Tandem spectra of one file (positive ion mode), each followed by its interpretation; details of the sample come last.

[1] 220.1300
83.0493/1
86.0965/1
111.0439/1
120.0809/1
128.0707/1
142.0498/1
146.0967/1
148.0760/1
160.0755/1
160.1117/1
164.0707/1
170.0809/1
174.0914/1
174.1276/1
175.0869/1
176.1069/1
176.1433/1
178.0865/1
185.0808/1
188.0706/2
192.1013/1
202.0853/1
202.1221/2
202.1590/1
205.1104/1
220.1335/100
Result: Small ions: 160.0755 C10H10NO+, 128.0707 C6H10NO2+, 111.0439 C6H7O2+, 86.0965 C5H12N+, 83.0493 C5H7O+. Possible markers: 86.0965 (leucine or isoleucine immonium). tR 149 s.

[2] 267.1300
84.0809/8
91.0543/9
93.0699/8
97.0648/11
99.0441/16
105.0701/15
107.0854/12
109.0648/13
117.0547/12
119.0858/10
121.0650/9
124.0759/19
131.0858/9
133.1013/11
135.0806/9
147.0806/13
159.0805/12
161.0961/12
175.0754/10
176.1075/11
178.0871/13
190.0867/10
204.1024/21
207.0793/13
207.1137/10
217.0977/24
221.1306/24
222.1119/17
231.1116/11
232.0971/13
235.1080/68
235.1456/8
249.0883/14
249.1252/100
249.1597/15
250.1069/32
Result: Small ions: 124.0759 C7H10NO+, 117.0547 C5H9O3+, 109.0648 C7H9O+, 107.0854 C8H11+, 99.0441 C5H7O2+, 97.0648 C6H9O+, 93.0699 C7H9+, 84.0809 C5H10N+. tR 161 s.

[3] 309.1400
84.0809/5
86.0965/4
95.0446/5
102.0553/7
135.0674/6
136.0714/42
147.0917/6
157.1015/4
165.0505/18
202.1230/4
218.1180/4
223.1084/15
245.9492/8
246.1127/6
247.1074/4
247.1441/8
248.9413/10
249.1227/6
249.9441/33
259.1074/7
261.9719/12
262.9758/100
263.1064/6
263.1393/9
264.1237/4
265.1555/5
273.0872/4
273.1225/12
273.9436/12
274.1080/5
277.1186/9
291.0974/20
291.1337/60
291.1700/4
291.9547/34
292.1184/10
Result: Reads as metal adduct ion. Confidence 0.54. tR 150 s.

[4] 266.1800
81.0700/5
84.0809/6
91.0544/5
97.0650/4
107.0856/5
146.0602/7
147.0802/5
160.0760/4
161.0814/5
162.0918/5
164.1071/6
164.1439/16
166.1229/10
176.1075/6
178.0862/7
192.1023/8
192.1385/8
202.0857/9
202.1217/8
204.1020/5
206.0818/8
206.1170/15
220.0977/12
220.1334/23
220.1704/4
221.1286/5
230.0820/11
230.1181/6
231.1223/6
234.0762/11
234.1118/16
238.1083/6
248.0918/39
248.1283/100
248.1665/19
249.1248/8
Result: Unknown. tR 156 s.

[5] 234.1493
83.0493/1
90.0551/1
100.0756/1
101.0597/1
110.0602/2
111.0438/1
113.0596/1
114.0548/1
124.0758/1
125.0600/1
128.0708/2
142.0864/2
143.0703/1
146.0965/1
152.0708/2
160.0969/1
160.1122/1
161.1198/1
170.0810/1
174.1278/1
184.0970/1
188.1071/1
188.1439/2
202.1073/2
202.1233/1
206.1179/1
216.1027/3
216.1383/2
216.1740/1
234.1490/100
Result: Composition C14H20NO2+; not identified further. Confidence 0.99. tR 161 s.
Peak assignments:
- 83.0493 = C5H7O+
- 90.0551 = C3H8NO2+
- 100.0756 = C5H10NO+
- 101.0597 = C5H9O2+
- 110.0602 = C6H8NO+
- 111.0438 = C6H7O2+
- 113.0596 = C6H9O2+
- 114.0548 = C5H8NO2+
- 124.0758 = C7H10NO+
- 125.0600 = C7H9O2+
- 128.0708 = C6H10NO2+
- 142.0864 = C7H12NO2+ loss of C7H8
- 146.0965 = C10H12N+ loss of C4H8O2
- 152.0708 = C8H10NO2+ loss of C6H10
- 160.1122 = C11H14N+ loss of C3H6O2
- 161.1198 = C11H15N+•
- 174.1278 = C12H16N+ loss of C2H4O2
- 188.1071 = C12H14NO+ loss of C2H6O
- 188.1439 = C13H18N+ loss of CH2O2
- 202.1233 = C13H16NO+ loss of CH4O
- 206.1179 = C12H16NO2+ loss of C2H4
- 216.1383 = C14H18NO+ loss of H2O
- 234.1490 = C14H20NO2+ (precursor)

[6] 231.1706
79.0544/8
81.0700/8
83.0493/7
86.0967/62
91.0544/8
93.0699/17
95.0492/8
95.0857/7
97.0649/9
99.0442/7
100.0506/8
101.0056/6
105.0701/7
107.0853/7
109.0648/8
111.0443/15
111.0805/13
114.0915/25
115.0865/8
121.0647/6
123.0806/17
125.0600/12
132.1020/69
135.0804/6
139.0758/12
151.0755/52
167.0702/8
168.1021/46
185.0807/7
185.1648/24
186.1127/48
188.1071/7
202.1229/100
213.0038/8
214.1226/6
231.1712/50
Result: Ion C11H23N2O3+, likely [M+H]+ of C11H22N2O3; structure open. Class: Carboxylic acids and derivatives. Confidence 0.95. tR 159 s.
Peak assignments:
- 79.0544 = C6H7+
- 81.0700 = C6H9+
- 83.0493 = C5H7O+
- 86.0967 = C5H12N+
- 91.0544 = C7H7+
- 93.0699 = C7H9+
- 95.0492 = C6H7O+
- 95.0857 = C7H11+
- 97.0649 = C6H9O+
- 99.0442 = C5H7O2+
- 105.0701 = C8H9+
- 107.0853 = C8H11+
- 109.0648 = C7H9O+
- 111.0443 = C6H7O2+
- 111.0805 = C7H11O+
- 114.0915 = C6H12NO+
- 115.0865 = C5H11N2O+
- 121.0647 = C8H9O+
- 123.0806 = C8H11O+
- 125.0600 = C7H9O2+
- 132.1020 = C6H14NO2+ loss of C5H9NO
- 135.0804 = C9H11O+ loss of C2H12N2O2
- 139.0758 = C8H11O2+ loss of C3H12N2O
- 168.1021 = C9H14NO2+ loss of C2H9NO
- 185.1648 = C10H21N2O+ loss of CH2O2
- 186.1127 = C9H16NO3+ loss of C2H7N
- 231.1712 = C11H23N2O3+ (precursor)

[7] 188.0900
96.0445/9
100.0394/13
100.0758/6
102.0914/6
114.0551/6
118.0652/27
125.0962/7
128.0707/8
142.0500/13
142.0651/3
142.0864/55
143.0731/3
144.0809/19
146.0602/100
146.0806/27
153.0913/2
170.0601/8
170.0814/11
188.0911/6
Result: Ion C8H14NO4+, likely [M+H]+ of C8H13NO4; structure open. tR 155 s.

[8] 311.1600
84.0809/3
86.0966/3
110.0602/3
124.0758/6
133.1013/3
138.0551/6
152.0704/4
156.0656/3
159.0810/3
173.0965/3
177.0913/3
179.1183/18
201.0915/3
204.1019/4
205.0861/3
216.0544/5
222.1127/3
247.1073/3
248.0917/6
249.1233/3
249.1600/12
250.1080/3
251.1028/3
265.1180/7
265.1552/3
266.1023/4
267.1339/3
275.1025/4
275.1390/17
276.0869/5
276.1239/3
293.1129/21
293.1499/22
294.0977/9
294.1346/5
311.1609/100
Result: Best ion formula, uncertain: C15H23N2O5+. Confidence 0.65. tR 155 s.
Peak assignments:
- 84.0809 = C5H10N+
- 86.0966 = C5H12N+
- 110.0602 = C6H8NO+
- 124.0758 = C7H10NO+
- 133.1013 = C10H13+
- 138.0551 = C7H8NO2+
- 152.0704 = C8H10NO2+
- 156.0656 = C7H10NO3+
- 159.0810 = C11H11O+
- 173.0965 = C12H13O+
- 177.0913 = C11H13O2+
- 179.1183 = C10H15N2O+
- 201.0915 = C13H13O2+
- 204.1019 = C12H14NO2+
- 205.0861 = C12H13O3+
- 222.1127 = C12H16NO3+ loss of C3H7NO2
- 247.1073 = C13H15N2O3+ loss of C2H8O2
- 248.0917 = C13H14NO4+ loss of C2H9NO
- 249.1233 = C13H17N2O3+ loss of C2H6O2
- 249.1600 = C14H21N2O2+ loss of CH2O3
- 250.1080 = C13H16NO4+ loss of C2H7NO
- 251.1028 = C12H15N2O4+ loss of C3H8O
- 265.1180 = C13H17N2O4+ loss of C2H6O
- 265.1552 = C14H21N2O3+ loss of CH2O2
- 266.1023 = C13H16NO5+ loss of C2H7N
- 267.1339 = C13H19N2O4+ loss of C2H4O
- 275.1390 = C15H19N2O3+ loss of 2 H2O
- 276.1239 = C15H18NO4+ loss of H2O + NH3
- 293.1499 = C15H21N2O4+ loss of H2O
- 294.1346 = C15H20NO5+ loss of NH3
- 311.1609 = C15H23N2O5+ (precursor)

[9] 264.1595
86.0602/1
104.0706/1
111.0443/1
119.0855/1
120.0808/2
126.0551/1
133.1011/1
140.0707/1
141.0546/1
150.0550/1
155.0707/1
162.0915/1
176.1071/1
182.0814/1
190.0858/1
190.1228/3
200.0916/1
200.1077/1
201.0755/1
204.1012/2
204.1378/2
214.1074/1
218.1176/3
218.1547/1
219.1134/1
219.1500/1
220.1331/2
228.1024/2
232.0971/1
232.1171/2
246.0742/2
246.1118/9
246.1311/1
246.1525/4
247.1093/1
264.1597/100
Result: Best ion formula, uncertain: C15H22NO3+. Confidence 0.81. tR 149 s.
Peak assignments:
- 86.0602 = C4H8NO+
- 104.0706 = C4H10NO2+
- 111.0443 = C6H7O2+
- 119.0855 = C9H11+
- 120.0808 = C8H10N+
- 126.0551 = C6H8NO2+
- 133.1011 = C10H13+
- 140.0707 = C7H10NO2+
- 141.0546 = C7H9O3+
- 150.0550 = C8H8NO2+
- 155.0707 = C8H11O3+
- 162.0915 = C10H12NO+
- 176.1071 = C11H14NO+ loss of C4H8O2
- 182.0814 = C9H12NO3+ loss of C6H10
- 190.0858 = C11H12NO2+ loss of C4H10O
- 190.1228 = C12H16NO+ loss of C3H6O2
- 200.1077 = C13H14NO+ loss of C2H8O2
- 204.1012 = C12H14NO2+ loss of C3H8O
- 204.1378 = C13H18NO+ loss of C2H4O2
- 218.1176 = C13H16NO2+ loss of C2H6O
- 218.1547 = C14H20NO+ loss of CH2O2
- 220.1331 = C13H18NO2+ loss of C2H4O
- 264.1597 = C15H22NO3+ (precursor)

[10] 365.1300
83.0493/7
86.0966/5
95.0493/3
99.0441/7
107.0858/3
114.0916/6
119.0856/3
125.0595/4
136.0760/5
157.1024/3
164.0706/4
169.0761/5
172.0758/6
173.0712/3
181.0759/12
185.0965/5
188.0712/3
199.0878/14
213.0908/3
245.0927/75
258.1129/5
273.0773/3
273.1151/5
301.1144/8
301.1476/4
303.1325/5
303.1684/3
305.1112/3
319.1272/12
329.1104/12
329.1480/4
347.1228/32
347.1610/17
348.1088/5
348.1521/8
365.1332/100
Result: Reads as metal adduct ion. Confidence 0.52. tR 157 s.

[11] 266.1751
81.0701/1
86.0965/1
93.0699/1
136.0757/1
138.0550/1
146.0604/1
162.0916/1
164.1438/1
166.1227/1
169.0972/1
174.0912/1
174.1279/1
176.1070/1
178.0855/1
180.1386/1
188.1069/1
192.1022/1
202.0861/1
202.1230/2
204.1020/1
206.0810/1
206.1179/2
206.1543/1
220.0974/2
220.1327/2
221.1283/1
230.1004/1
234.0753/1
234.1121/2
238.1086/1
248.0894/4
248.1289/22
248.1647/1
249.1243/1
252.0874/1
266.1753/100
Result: Best ion formula, uncertain: C15H24NO3+. tR 162 s.

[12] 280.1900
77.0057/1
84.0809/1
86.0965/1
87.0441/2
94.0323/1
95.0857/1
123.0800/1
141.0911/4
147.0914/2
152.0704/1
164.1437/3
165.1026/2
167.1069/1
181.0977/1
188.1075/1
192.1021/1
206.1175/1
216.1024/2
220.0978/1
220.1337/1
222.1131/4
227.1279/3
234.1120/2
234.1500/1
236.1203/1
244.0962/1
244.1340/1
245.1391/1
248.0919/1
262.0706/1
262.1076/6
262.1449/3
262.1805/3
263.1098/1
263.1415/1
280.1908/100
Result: Best ion formula, uncertain: C16H26NO3+. tR 163 s.

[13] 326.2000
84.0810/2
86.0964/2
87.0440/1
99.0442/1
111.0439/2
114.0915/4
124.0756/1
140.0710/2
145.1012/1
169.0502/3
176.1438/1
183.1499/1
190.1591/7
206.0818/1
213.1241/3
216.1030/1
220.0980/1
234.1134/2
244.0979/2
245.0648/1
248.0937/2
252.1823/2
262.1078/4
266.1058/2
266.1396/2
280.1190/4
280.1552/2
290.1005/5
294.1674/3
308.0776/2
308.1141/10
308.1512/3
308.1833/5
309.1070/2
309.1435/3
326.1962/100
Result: Small ions: 145.1012 C11H13+, 124.0756 C7H10NO+, 114.0915 C6H12NO+, 111.0439 C6H7O2+, 99.0442 C5H7O2+, 87.0440 C4H7O2+, 86.0964 C5H12N+, 84.0810 C5H10N+. Possible markers: 86.0964 (leucine or isoleucine immonium), 84.0810 (lysine or pipecolate immonium). tR 155 s.

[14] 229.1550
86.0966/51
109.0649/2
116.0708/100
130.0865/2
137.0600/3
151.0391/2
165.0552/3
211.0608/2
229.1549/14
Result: Tentatively H-Ile-Pro-OH, CCC(C)C(N)C(=O)N1CCCC1C(=O)O or a related isomer (C11H20N2O3, [M+H]+). Class: Carboxylic acids and derivatives. Confidence 0.50. tR 152 s.
Chance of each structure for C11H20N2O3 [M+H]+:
- H-Ile-Pro-OH, CCC(C)C(N)C(=O)N1CCCC1C(=O)O, p=18%
- Leucylproline, CC(C)CC(N)C(=O)N1CCCC1C(=O)O, p=14%
- none of these, p=68%
Peak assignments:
- 86.0966 = C5H12N+
- 116.0708 = C5H10NO2+
- 229.1549 = C11H21N2O3+ (precursor)

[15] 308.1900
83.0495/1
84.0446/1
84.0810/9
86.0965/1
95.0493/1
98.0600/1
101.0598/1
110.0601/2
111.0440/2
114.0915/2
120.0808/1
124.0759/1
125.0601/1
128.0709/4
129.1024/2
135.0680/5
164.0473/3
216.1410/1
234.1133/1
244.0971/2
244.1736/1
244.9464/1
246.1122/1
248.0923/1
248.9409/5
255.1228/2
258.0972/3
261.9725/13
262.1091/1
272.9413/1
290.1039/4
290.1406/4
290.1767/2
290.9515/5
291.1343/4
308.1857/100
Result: Mass differences fit CH2O2 + H2O to 244.1736. Small ions: 120.0808 C8H10N+, 114.0915 C6H12NO+, 101.0598 C5H9O2+, 98.0600 C5H8NO+, 95.0493 C6H7O+, 86.0965 C5H12N+, 84.0810 C5H10N+, 84.0446 C4H6NO+, 83.0495 C5H7O+. Possible markers: 84.0810 (lysine or pipecolate immonium). tR 155 s.

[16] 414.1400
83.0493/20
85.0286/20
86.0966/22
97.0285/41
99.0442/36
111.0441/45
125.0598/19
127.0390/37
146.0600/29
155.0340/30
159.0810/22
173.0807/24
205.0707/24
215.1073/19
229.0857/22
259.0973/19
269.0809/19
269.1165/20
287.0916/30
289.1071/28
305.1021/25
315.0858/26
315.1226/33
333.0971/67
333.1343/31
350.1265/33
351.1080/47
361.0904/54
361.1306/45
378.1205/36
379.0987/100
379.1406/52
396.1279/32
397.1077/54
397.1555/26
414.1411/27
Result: Composition C18H24NO10+; not identified further. Confidence 0.99. tR 163 s.
Peak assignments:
- 83.0493 = C5H7O+
- 85.0286 = C4H5O2+
- 97.0285 = C5H5O2+
- 99.0442 = C5H7O2+
- 111.0441 = C6H7O2+
- 125.0598 = C7H9O2+
- 127.0390 = C6H7O3+
- 155.0340 = C7H7O4+
- 159.0810 = C11H11O+
- 173.0807 = C8H13O4+
- 205.0707 = C8H13O6+
- 215.1073 = C14H15O2+
- 229.0857 = C14H13O3+
- 259.0973 = C15H15O4+
- 269.0809 = C16H13O4+
- 269.1165 = C17H17O3+
- 287.0916 = C16H15O5+
- 289.1071 = C16H17O5+
- 305.1021 = C16H17O6+
- 315.0858 = C17H15O6+ loss of CH9NO4
- 333.0971 = C17H17O7+ loss of CH7NO3
- 351.1080 = C17H19O8+ loss of CH5NO2
- 414.1411 = C18H24NO10+ (precursor)

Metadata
Source given for the study: environmental samples
Mass spectrometer: Q Exactive
Extract: solid-phase extraction (PPL)
Material: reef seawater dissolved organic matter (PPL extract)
Setting: coral reef, Moorea
Data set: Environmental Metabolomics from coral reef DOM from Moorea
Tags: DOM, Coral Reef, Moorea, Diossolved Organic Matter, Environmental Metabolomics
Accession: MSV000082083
